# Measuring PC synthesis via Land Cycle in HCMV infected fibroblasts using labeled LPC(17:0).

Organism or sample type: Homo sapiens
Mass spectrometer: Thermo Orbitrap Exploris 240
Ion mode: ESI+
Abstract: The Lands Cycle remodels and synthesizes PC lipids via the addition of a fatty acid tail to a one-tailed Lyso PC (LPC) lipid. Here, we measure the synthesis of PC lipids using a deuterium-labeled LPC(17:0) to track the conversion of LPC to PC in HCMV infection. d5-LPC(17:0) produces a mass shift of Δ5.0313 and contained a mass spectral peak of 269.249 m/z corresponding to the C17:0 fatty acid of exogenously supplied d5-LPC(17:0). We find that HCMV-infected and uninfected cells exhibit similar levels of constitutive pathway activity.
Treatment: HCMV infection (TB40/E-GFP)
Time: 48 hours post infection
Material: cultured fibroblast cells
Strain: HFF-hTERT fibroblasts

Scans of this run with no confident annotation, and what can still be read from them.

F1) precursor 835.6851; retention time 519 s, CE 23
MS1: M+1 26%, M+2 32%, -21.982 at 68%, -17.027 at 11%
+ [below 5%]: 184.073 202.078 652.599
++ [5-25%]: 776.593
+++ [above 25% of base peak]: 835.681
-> Best ion formula, uncertain: C48H93NNaO8+. What was isolated is the M+1 isotope of that ion.

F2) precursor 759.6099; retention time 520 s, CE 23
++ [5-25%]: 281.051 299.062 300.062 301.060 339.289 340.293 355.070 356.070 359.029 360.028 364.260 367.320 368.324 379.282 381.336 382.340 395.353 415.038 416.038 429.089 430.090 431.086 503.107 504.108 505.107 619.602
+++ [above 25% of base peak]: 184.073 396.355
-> A weak lead: PE O-38:2, C43H84NO7P, [M+H]+. What was isolated is the M+1 isotope of that ion. Confidence 0.69. The spectrum may be mixed.

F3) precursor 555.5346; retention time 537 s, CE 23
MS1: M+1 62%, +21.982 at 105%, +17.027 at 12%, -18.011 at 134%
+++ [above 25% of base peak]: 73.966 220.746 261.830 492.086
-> Likely inorganic or metal-containing ion. Confidence 0.65.

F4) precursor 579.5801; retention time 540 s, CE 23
++ [5-25%]: 67.054 [C5H7+] 69.070 [C5H9+] 111.117 [C8H15+] 137.132 [C10H17+] 151.148 [C11H19+]
+++ [above 25% of base peak]: 71.085 [C5H11+] 81.070 [C6H9+] 83.086 [C6H11+] 85.101 [C6H13+] 95.085 [C7H11+] 97.101 [C7H13+] 109.101 [C8H13+] 123.117 [C9H15+] 239.237 [C16H31O+] 267.268 [C18H35O+] 284.295 [C18H38NO+]
-> Best ion formula, uncertain: C37H75N2O2+. Confidence 0.59. The spectrum may be mixed.
Structure candidates for C37H74N2O2 [M+H]+, most likely first: N-[(octadecanoylamino)methyl]octadecanamide, CCCCCCCCCCCCCCCCCC(=O)NCNC(=O)CCCCCCCCCCCCCCCCC: 39%; CC(C)CCCCCCCCCCCCCCC(=O)NCNC(=O)CCCCCCCCCCCCCCC(C)C: 7%; none of these: 54%

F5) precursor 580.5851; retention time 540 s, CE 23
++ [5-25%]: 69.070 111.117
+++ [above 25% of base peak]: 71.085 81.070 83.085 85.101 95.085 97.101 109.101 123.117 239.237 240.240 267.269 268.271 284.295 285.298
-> Unknown. The spectrum may be mixed.

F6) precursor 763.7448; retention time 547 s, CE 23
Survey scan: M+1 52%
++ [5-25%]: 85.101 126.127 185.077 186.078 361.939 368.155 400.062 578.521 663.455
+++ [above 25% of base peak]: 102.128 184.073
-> No annotation.

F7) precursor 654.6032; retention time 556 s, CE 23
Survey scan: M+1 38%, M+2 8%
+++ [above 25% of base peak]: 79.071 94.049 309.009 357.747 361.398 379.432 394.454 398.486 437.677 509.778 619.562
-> Best ion formula, uncertain: C40H80NO5+.

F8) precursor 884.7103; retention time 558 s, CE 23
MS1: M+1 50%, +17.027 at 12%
+ [below 5%]: 102.128 183.894 185.077 202.089 231.872 444.355
+++ [above 25% of base peak]: 184.073 [C5H15NO4P+] 884.710 [C51H99NO8P+ (precursor)]
-> Best ion formula, uncertain: C51H99NO8P+. Class: Glycerophospholipids. Confidence 0.80.

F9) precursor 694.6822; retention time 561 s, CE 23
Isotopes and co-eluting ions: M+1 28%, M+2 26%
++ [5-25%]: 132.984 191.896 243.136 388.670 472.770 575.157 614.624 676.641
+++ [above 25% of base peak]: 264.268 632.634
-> Candidate ion formulas, none certain: C43H88N3O3+, score 0.52. The first would be C43H87N3O3 as [M+H]+. Under C43H88N3O3+: fragments: 632.634 C42H82NO2+, 614.624 C42H80NO+, 264.268 C18H34N+.

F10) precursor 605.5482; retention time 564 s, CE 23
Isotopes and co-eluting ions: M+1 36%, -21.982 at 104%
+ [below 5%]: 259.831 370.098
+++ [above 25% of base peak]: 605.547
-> Best ion formula, uncertain: C37H74NaO4+. This ion alone may not settle the call.

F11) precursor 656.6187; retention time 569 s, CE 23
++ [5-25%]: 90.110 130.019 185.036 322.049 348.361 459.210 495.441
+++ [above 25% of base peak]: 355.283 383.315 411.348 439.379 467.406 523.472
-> Best ion formula, uncertain: C40H82NO5+. The spectrum may be mixed.

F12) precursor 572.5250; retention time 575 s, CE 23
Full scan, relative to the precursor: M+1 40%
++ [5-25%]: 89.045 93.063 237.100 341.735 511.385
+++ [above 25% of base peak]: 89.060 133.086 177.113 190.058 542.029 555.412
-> Not annotated.

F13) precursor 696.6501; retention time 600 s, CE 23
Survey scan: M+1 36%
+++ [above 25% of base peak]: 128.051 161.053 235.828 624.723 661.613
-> Best ion formula, uncertain: C43H86NO5+. Much of the strong signal is not assigned to this ion.

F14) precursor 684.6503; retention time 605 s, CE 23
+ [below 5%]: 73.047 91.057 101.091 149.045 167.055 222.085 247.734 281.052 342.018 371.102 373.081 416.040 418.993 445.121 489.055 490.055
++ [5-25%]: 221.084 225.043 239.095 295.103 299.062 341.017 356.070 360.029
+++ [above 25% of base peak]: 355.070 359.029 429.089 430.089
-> Best ion formula, uncertain: C42H86NO5+. This spectrum alone may not be enough to confirm it. Much of the strong signal is not assigned to this ion. The spectrum may be mixed.

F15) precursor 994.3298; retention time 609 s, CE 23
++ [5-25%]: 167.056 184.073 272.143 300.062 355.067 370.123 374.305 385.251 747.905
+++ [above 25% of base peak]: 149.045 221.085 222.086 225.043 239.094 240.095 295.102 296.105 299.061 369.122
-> Likely siloxane background ion. Confidence 0.95.

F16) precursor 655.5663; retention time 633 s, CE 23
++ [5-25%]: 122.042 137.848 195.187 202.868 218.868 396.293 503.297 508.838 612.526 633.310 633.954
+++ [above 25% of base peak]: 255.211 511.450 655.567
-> Candidate ion formulas, none certain: C43H75O4+, score 0.18.

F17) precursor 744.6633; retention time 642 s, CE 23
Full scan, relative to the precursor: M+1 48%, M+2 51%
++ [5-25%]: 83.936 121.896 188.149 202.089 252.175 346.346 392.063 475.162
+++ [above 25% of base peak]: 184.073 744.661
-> Candidate ion formulas, none certain: C45H91ClNO4+, score 0.17; C44H91NO5P+, score 0.14.

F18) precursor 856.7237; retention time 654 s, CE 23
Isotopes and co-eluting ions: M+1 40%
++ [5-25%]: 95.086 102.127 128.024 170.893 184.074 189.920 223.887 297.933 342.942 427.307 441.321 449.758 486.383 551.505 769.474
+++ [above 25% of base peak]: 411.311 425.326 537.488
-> Unassigned.

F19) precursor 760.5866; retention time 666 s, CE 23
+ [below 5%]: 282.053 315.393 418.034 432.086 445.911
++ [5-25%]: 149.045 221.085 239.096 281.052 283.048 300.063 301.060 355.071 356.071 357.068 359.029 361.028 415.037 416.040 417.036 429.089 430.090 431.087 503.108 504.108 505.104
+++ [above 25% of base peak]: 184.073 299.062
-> Ion C42H83NO8P+, likely [M+H]+ of C42H82NO8P; structure open. The spectrum may be mixed.
